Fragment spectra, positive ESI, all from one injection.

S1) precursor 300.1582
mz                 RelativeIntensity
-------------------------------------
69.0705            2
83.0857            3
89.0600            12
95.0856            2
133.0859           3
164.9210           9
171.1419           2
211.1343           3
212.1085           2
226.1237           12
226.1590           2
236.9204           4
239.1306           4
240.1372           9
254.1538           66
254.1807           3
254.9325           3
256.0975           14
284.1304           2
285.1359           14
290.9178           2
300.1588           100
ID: Neutral losses: CH2O2 to 254.1538, C2H4O2 to 240.1372. Tentative formulas, best first: C18H22NO3+ 0.64. The first would be C18H21NO3 as [M+H]+. Under C18H22NO3+: main product ions: 256.0975 C15H14NO3+, 254.1538 C17H20NO+, 83.0857 C6H11+. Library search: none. Retention 336 s.

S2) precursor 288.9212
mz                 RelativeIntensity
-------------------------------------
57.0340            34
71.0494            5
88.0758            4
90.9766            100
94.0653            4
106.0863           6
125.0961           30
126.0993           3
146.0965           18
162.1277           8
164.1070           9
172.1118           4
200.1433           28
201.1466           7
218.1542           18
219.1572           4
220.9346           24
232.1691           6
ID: Likely inorganic or metal-containing ion. A better scan would help confirm this. Retention 334 s.

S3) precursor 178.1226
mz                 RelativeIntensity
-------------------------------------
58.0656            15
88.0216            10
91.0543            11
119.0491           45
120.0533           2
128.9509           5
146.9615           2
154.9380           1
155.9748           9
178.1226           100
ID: Ion formula C11H16NO+; adduct and structure open. A better scan would help confirm this. Retention 337 s.
Structure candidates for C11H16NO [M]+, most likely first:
  trimethyl(phenacyl)azanium, C[N+](C)(C)CC(=O)c1ccccc1 0.20
  (3-formylphenyl)methyl-trimethylazanium, C[N+](C)(C)Cc1cccc(C=O)c1 0.16
  (2-formylphenyl)methyl-trimethylazanium, C[N+](C)(C)Cc1ccccc1C=O 0.15
  (4-formylphenyl)methyl-trimethylazanium, C[N+](C)(C)Cc1ccc(C=O)cc1 0.03
  none of these 0.46
Peak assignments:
  58.0656 = C3H8N+
  91.0543 = C7H7+
  119.0491 = C8H7O+
  178.1226 = C11H16NO+ (precursor)

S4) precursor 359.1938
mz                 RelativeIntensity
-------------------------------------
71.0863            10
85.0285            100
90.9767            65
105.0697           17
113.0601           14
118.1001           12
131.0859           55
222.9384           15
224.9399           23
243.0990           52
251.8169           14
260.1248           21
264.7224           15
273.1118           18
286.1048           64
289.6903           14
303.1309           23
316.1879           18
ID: Neutral losses: HNCO to 316.1879, C4H8 to 303.1309. Low-mass fragments fit 131.0859 C10H11+, 113.0601 C6H9O2+, 105.0697 C8H9+, 85.0285 C4H5O2+. Formula: undetermined. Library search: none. Retention 333 s.

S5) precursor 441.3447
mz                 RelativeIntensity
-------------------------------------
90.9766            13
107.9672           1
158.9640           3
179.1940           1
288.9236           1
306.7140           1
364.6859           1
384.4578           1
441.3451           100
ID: Ion formula C26H46N2NaO2+; adduct and structure open. This ion alone may not settle the call. Retention 334 s.

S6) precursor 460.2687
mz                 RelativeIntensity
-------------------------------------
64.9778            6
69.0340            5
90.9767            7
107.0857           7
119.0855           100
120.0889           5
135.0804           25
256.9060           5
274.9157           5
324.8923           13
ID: Ion formula probably C26H38NO6+. A better scan would help confirm this. Retention 335 s.
Peak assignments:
  69.0340 = C4H5O+
  107.0857 = C8H11+
  119.0855 = C9H11+
  135.0804 = C9H11O+

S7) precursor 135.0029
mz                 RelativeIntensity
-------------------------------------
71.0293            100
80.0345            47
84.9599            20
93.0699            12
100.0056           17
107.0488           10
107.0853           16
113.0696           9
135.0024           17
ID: Formula: undetermined. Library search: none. Retention 340 s.

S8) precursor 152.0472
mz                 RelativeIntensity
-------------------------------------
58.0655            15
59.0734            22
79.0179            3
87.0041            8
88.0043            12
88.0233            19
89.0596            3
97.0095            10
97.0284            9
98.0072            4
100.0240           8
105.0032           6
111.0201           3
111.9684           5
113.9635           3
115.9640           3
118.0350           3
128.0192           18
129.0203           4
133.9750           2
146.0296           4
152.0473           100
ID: Low-mass fragments fit 97.0284 C5H5O2+, 89.0596 C4H9O2+, 79.0179 C5H3O+, 58.0655 C3H8N+. Formula: undetermined. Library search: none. Retention 338 s.

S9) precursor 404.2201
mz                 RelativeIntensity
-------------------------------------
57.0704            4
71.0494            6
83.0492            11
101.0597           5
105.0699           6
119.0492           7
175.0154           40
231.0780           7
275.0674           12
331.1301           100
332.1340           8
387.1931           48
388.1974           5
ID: Likely metal adduct ion. Retention 329 s.

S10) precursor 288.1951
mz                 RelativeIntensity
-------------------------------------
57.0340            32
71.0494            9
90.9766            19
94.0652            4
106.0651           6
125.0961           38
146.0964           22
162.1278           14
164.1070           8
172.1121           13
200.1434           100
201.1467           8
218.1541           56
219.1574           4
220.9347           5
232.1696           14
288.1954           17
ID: Ion formula probably C18H26NO2+. A better scan would help confirm this. Retention 338 s.
Peak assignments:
  57.0340 = C3H5O+
  71.0494 = C4H7O+
  106.0651 = C7H8N+
  125.0961 = C8H13O+
  146.0964 = C10H12N+
  162.1278 = C11H16N+
  164.1070 = C10H14NO+
  172.1121 = C12H14N+
  200.1434 = C14H18N+
  218.1541 = C14H20NO+
  232.1696 = C15H22NO+
  288.1954 = C18H26NO2+ (precursor)

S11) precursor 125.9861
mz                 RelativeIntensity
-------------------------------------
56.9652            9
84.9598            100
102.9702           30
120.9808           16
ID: Reads as calcium adduct ion (CaC3H4NO2+). Retention 332 s.

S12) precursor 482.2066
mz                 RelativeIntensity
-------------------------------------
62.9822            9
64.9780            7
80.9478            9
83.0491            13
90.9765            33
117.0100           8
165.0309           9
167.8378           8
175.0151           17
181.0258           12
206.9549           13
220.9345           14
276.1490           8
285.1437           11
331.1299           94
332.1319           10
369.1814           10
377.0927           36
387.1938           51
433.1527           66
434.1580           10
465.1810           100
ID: Ion formula probably C20H38NO8P2+. Retention 336 s.

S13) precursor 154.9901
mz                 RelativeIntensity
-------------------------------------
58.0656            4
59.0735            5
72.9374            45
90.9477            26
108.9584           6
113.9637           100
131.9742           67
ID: Likely inorganic or metal-containing ion. Retention 340 s.

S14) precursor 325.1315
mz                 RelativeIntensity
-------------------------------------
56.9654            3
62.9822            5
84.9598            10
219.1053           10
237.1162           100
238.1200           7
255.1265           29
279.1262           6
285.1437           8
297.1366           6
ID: Reads as calcium adduct ion (CaC15H25O5+). Retention 339 s.

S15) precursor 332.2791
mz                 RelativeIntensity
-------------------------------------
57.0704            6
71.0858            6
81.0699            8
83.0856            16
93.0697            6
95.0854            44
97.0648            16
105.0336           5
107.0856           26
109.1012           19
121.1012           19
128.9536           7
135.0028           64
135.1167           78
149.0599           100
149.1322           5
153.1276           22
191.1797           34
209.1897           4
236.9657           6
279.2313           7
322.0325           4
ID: Ion formula probably C18H38NO4+. Retention 332 s.
Structure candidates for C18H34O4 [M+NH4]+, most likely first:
  CC(C)CC(C)(C#CC(C)(CC(C)C)OCCO)OCCO 0.20
  none of these 0.80
Peak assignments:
  57.0704 = C4H9+
  71.0858 = C5H11+
  81.0699 = C6H9+
  83.0856 = C6H11+
  93.0697 = C7H9+
  95.0854 = C7H11+
  97.0648 = C6H9O+
  105.0336 = C7H5O+
  107.0856 = C8H11+
  109.1012 = C8H13+
  121.1012 = C9H13+
  135.1167 = C10H15+
  149.1322 = C11H17+
  153.1276 = C10H17O+
  279.2313 = C18H31O2+

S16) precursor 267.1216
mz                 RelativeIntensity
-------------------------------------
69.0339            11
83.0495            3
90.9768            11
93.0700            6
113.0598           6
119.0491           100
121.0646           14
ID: Neutral losses: C6H10O4 to 121.0646. Tentative formulas, best first: C14H19O5+ 0.79. Under C14H19O5+: peaks explained: 121.0646 C8H9O+, 119.0491 C8H7O+, 113.0598 C6H9O2+, 93.0700 C7H9+, 69.0339 C4H5O+. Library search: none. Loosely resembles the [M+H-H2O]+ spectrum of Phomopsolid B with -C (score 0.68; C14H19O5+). Retention 330 s.

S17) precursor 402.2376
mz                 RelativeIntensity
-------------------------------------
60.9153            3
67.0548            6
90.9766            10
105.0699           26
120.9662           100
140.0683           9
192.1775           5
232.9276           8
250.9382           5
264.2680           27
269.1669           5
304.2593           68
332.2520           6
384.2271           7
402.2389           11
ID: Ion formula C18H38NNaO5P+; adduct and structure open. Retention 338 s.

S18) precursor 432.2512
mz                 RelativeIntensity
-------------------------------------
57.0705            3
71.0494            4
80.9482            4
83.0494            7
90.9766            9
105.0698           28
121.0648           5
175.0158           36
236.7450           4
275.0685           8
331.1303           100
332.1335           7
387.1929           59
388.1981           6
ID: Neutral losses: C2H7N to 387.1929. Low-mass fragments fit 105.0698 C8H9+, 83.0494 C5H7O+. Tentative formulas, best first: C21H39NO6P+ 0.46. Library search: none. Retention 329 s.

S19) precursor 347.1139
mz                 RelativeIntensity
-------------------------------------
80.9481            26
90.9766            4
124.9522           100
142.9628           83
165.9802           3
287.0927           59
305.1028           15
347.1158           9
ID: Neutral losses: C2H2O to 305.1028, C2H4O2 to 287.0927. Formula: undetermined. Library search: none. Retention 339 s.

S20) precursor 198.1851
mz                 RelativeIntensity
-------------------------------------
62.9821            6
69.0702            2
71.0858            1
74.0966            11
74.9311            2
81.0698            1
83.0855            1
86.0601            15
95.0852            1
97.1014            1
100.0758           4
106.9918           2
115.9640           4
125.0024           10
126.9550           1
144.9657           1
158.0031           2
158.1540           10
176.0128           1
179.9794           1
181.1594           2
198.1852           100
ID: C12H24NO+; most likely C12H23NO as [M+H]+. No structure assigned. Retention 331 s.
Peak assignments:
  69.0702 = C5H9+
  71.0858 = C5H11+
  74.0966 = C4H12N+
  81.0698 = C6H9+
  83.0855 = C6H11+
  86.0601 = C4H8NO+
  95.0852 = C7H11+
  97.1014 = C7H13+
  100.0758 = C5H10NO+
  158.1540 = C9H20NO+
  181.1594 = C12H21O+
  198.1852 = C12H24NO+ (precursor)

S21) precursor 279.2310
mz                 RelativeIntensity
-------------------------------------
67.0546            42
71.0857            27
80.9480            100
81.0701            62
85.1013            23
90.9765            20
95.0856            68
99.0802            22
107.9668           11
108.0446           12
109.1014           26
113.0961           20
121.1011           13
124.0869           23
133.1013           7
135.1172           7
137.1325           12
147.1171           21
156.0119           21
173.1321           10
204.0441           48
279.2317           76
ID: Ion formula probably C18H31O2+. Retention 335 s.
Peak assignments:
  67.0546 = C5H7+
  71.0857 = C5H11+
  81.0701 = C6H9+
  85.1013 = C6H13+
  95.0856 = C7H11+
  99.0802 = C6H11O+
  109.1014 = C8H13+
  113.0961 = C7H13O+
  121.1011 = C9H13+
  133.1013 = C10H13+
  135.1172 = C10H15+
  137.1325 = C10H17+
  147.1171 = C11H15+
  279.2317 = C18H31O2+ (precursor)

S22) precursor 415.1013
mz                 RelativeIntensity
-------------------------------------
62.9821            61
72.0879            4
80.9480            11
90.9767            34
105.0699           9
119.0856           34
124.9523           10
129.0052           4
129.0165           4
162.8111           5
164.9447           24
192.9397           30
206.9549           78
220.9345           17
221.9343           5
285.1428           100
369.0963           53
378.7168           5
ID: Neutral losses: CH2O2 to 369.0963. Low-mass fragments fit 119.0856 C9H11+, 105.0699 C8H9+. Formula: undetermined. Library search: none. Retention 339 s.
